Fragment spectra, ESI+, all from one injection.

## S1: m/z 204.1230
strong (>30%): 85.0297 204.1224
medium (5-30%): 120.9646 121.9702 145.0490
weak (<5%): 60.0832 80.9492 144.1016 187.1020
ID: Tentative composition C9H18NO4+. The call may need more than this one scan. RT = 22 s

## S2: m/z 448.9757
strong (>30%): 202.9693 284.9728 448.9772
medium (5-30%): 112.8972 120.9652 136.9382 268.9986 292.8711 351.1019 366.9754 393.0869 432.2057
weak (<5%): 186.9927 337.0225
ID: Likely inorganic or metal-containing ion. RT = 26 s

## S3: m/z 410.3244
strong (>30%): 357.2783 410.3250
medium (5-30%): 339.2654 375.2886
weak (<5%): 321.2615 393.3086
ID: Mass differences fit H2O + NH3 to 375.2886. Candidate ion formulas, none certain: C24H44NO4+ (score 0.38, explains 41%). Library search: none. RT = 36 s

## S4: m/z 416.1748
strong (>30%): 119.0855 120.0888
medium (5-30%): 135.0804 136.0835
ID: Low-mass fragments fit 119.0855 C9H11+. No formula scored well. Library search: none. RT = 39 s

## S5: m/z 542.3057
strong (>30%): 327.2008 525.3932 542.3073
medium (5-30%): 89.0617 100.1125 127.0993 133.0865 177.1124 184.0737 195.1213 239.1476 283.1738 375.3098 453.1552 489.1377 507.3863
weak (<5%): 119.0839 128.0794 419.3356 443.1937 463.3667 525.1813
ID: Low-mass fragments fit 133.0865 C6H13O3+, 100.1125 C6H14N+. No formula scored well. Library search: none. RT = 44 s

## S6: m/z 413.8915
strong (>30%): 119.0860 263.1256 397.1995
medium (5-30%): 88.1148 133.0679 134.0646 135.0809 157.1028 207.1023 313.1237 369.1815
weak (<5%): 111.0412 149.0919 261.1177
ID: Low-mass fragments fit 135.0809 C9H11O+, 119.0860 C9H11+. No formula scored well. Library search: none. RT = 46 s

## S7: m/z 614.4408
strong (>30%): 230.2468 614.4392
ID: Candidate ion formulas, none certain: C37H60NO6+ (score 0.27, explains 43%). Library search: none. RT = 56 s

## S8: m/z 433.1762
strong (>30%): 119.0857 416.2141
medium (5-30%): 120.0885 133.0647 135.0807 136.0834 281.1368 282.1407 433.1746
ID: Low-mass fragments fit 135.0807 C9H11O+, 119.0857 C9H11+. No formula scored well. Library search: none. RT = 57 s

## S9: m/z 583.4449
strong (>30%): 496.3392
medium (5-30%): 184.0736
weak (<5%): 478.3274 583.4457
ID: Candidate ion formulas, none certain: C29H64N2O7P+ (score 0.12, explains 77%). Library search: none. RT = 87 s

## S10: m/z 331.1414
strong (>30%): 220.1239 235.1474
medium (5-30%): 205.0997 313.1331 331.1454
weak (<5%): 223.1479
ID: Candidate ion formulas, none certain: C19H20N2NaO2+ (score 0.13, explains 68%). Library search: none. RT = 110 s

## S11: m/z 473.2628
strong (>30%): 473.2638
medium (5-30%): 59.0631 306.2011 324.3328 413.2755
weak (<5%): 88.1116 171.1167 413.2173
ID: Low-mass fragments fit 171.1167 C13H15+, 88.1116 C5H14N+. No formula scored well. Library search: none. RT = 169 s

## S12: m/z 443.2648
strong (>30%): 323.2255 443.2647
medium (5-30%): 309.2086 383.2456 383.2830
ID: Mass differences fit C2H4O2 to 383.2456. Candidate ion formulas, none certain: C24H35N4O4+ (score 0.09, explains 90%). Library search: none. RT = 190 s

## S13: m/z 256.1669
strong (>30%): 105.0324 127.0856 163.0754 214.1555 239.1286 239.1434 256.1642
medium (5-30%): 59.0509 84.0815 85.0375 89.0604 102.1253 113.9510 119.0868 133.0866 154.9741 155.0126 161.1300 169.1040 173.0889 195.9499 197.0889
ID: Tentative composition C12H22N3O3+. A better scan would help confirm this. RT = 212 s

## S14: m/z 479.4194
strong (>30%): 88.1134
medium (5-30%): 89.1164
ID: Tentative composition C29H55N2O3+. RT = 235 s

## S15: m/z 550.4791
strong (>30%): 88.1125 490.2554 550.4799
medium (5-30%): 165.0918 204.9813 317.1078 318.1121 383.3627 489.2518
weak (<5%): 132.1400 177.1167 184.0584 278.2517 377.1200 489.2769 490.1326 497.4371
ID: Low-mass fragments fit 165.0918 C10H13O2+, 88.1125 C5H14N+. No formula scored well. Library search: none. RT = 293 s

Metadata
Sample origin: Rattus norvegicus
Sample: material: plasma; sex: Male; treatment: untrained control; method: RP LC-QTOF; strain: high capacity runner (HCR); time: 14 week of age
Dataset: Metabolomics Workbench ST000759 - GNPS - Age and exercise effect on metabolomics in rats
